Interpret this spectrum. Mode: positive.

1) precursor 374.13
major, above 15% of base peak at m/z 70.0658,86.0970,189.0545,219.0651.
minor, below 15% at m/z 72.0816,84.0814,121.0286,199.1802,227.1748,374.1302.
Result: Low-mass fragments fit 86.0970 C5H12N+, 84.0814 C5H10N+. Commonly read as 86.0970 (leucine or isoleucine immonium), though other structures fit. It comes off at 1.7 min.

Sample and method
Organism: Alternaria alternata
Acquired on: Q Exactive Plus
Preparation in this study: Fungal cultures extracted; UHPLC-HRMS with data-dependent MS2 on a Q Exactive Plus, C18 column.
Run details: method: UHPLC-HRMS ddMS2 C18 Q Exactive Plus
Project: environmental fungi dataset 01
